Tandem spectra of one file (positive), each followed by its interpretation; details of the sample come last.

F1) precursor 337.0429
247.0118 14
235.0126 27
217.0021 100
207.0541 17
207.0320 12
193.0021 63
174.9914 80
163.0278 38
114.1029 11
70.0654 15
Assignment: Likely metal adduct ion. Confidence 0.56. Retention time: 0.4 min.

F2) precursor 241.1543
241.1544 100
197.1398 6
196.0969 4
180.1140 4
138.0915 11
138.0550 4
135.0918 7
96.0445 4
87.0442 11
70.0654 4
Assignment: Ion formula probably C12H21N2O3+. Confidence 0.69. Retention time: 0.4 min.
Annotated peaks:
  70.0654 C4H8N+
  87.0442 C4H7O2+
  96.0445 C5H6NO+
  135.0918 C8H11N2+
  138.0550 C7H8NO2+
  138.0915 C8H12NO+
  180.1140 C11H16O2+•
  196.0969 C10H14NO3+
  241.1544 C12H21N2O3+ (precursor)

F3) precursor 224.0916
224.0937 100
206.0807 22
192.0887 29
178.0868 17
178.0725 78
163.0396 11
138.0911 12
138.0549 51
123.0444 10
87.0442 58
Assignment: Precursor loses H2O to 206.0807, CH2O2 to 178.0868, C3H2O3 to 138.0911. Small ions: 138.0549 C7H8NO2+, 123.0444 C7H7O2+, 87.0442 C4H7O2+. Retention time: 0.4 min.

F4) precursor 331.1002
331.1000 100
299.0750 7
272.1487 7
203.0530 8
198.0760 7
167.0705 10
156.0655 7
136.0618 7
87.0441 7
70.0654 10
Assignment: Precursor loses CH4O to 299.0750. Small ions: 156.0655 C7H10NO3+, 136.0618 C5H6N5+, 87.0441 C4H7O2+, 70.0654 C4H8N+. Commonly read as 136.0618 (protonated adenine), 70.0654 (proline immonium), though other structures fit. Retention time: 0.4 min.

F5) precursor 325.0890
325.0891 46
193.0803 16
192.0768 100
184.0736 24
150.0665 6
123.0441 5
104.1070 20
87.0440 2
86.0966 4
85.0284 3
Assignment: Ion formula probably C13H18NaO8+. A better scan would help confirm this. Retention time: 0.4 min.

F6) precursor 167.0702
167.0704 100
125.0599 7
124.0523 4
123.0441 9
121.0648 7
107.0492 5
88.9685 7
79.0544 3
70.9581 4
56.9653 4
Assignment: Ion C9H11O3+, likely [M+H]+ of C9H10O3; structure open. Confidence 0.73. Retention time: 0.4 min.
Annotated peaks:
  79.0544 C6H7+
  107.0492 C7H7O+
  121.0648 C8H9O+
  123.0441 C7H7O2+
  124.0523 C7H8O2+•
  125.0599 C7H9O2+
  167.0704 C9H11O3+ (precursor)
Candidates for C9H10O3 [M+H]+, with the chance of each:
  Homovanillin, COc1cc(CC=O)ccc1O 6%
  2-methoxy-3,5-dimethylcyclohexa-2,5-diene-1,4-dione, COC1=C(C)C(=O)C(C)=CC1=O 4%
  other 90%

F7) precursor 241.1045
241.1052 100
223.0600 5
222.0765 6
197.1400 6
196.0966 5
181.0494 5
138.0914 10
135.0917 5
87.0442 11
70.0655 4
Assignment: Small ions: 138.0914 C8H12NO+, 135.0917 C8H11N2+, 87.0442 C4H7O2+, 70.0655 C4H8N+. Commonly read as 70.0655 (proline immonium), though other structures fit. Retention time: 0.4 min.

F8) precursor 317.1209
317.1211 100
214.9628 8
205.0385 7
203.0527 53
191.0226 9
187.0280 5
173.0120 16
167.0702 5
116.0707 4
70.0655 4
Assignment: Ion C12H22NaO8+, likely [M+Na]+ of C12H22O8; structure open. A better scan would help confirm this. Confidence 0.86. Retention time: 0.4 min.
Annotated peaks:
  167.0702 C9H11O3+
  203.0527 C6H12NaO6+
  317.1211 C12H22NaO8+ (precursor)

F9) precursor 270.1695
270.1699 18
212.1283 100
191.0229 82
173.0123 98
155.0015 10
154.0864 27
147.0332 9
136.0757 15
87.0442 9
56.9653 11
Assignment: Ion formula probably C14H24NO4+. This spectrum alone may not be enough to confirm it. Retention time: 0.4 min.

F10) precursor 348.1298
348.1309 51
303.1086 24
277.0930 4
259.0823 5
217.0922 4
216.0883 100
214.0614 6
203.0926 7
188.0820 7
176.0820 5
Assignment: Likely Kinetin Riboside, OCC1OC(n2cnc3c(NCc4ccco4)ncnc32)C(O)C1O or a close isomer (C15H17N5O5, [M+H]+). Confidence 0.89. Retention time: 0.4 min.
Annotated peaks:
  176.0820 C9H10N3O+
  188.0820 C10H10N3O+
  203.0926 C10H11N4O+
  214.0614 C11H8N3O2+
  216.0883 C10H10N5O+
  259.0823 C12H11N4O3+
  277.0930 C12H13N4O4+
  303.1086 C14H15N4O4+
  348.1309 C15H18N5O5+ (precursor)
Candidates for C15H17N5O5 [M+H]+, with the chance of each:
  Kinetin Riboside, OCC1OC(n2cnc3c(NCc4ccco4)ncnc32)C(O)C1O 47%
  CC#Cc1nc(N)c2c(C(N)=O)cn(C3OC(CO)C(O)C3O)c2n1 6%
  other 47%

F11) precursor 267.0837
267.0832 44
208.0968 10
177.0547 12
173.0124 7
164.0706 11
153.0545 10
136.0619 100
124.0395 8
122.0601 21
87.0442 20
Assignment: Composition C11H16NaO6+; not identified further. Another ion of the same compound would help confirm this. Much of the strong signal is not assigned to this ion. Retention time: 0.4 min.

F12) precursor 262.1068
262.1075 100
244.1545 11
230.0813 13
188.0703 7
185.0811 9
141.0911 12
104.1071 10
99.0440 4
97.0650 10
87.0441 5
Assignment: Ion C14H16NO4+, likely [M+H]+ of C14H15NO4; structure open. Confidence 0.73. Retention time: 0.4 min.
Annotated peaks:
  87.0441 C4H7O2+
  97.0650 C6H9O+
  99.0440 C5H7O2+
  141.0911 C8H13O2+
  185.0811 C9H13O4+
  188.0703 C11H10NO2+
  230.0813 C13H12NO3+
  262.1075 C14H16NO4+ (precursor)

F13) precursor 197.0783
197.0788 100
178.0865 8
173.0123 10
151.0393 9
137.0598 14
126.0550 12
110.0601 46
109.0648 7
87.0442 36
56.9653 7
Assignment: Composition C8H14NaO4+; not identified further. Another ion of the same compound would help confirm this. Retention time: 0.5 min.

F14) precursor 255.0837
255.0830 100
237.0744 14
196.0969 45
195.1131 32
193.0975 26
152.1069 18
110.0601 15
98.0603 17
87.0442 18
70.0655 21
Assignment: Precursor loses H2O to 237.0744. Small ions: 110.0601 C6H8NO+, 98.0603 C5H8NO+, 87.0442 C4H7O2+, 70.0655 C4H8N+. Commonly read as 70.0655 (proline immonium), though other structures fit. Retention time: 0.5 min.

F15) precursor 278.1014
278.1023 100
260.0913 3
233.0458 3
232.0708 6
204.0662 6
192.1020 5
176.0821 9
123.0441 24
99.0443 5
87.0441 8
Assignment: Ion formula probably C14H16NO5+. Confidence 0.70. Retention time: 0.5 min.
Annotated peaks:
  87.0441 C4H7O2+
  99.0443 C5H7O2+
  123.0441 C7H7O2+
  192.1020 C11H14NO2+
  204.0662 C11H10NO3+
  260.0913 C14H14NO4+
  278.1023 C14H16NO5+ (precursor)

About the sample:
Acquired on: Q Exactive
Run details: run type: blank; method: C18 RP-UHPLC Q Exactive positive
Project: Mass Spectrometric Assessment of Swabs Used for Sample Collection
Keywords: Swab, metabolomics, GNPS, feces
